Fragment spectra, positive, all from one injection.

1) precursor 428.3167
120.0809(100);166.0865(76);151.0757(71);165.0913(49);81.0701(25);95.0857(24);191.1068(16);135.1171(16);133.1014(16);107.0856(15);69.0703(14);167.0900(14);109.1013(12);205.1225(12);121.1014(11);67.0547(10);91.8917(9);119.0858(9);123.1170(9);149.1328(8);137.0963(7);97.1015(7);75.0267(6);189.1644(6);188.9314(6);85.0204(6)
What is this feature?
Likely formula C27H41NO3 ([M+H]+, ion C27H42NO3+). Retention time: 387 s.
Peak formulas, by exact mass: 67.0547 C5H7+ | 69.0703 C5H9+ | 81.0701 C6H9+ | 95.0857 C7H11+ | 97.1015 C7H13+ | 107.0856 C8H11+ | 109.1013 C8H13+ | 119.0858 C9H11+ | 120.0809 C8H10N+ | 121.1014 C9H13+ | 123.1170 C9H15+ | 133.1014 C10H13+ | 135.1171 C10H15+ | 137.0963 C9H13O+ | 149.1328 C11H17+ | 151.0757 C9H11O2+ | 165.0913 C10H13O2+ | 166.0865 C9H12NO2+ | 189.1644 C14H21+ | 191.1068 C12H15O2+ | 205.1225 C13H17O2+

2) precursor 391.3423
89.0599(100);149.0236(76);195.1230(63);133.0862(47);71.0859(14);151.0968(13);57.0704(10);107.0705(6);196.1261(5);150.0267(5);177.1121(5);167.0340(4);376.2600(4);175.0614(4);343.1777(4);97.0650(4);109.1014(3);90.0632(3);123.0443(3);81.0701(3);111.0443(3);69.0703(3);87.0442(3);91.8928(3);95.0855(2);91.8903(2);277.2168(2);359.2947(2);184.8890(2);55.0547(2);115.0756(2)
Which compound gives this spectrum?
Tentatively 2-[2-[2-(2-tetradecoxyethoxy)ethoxy]ethoxy]ethanol, CCCCCCCCCCCCCCOCCOCCOCCOCCO or a related isomer (C22H46O5, [M+H]+). Retention time: 387 s.
Peak formulas, by exact mass: 57.0704 C4H9+ | 71.0859 C5H11+ | 107.0705 C4H11O3+ | 151.0968 C6H15O4+ | 195.1230 C8H19O5+
Structure candidates for C22H46O5 [M+H]+, most likely first: 2-[2-[2-(2-tetradecoxyethoxy)ethoxy]ethoxy]ethanol, CCCCCCCCCCCCCCOCCOCCOCCOCCO, p=0.64 | not listed, p=0.36

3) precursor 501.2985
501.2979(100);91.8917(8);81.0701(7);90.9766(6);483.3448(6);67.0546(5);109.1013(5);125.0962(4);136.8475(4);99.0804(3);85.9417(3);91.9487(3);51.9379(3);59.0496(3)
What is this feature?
Best ion formula, uncertain: C31H42NaO4+. Another ion of the same compound would help confirm this. Retention time: 386 s.

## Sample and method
Source: Mus musculus
MS platform: Q Exactive
Study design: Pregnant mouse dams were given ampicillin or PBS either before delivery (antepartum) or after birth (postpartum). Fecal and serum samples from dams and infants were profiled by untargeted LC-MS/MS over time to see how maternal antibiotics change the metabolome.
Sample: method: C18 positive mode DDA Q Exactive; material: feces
Dataset: Maternal Infant Mouse Antibiotics
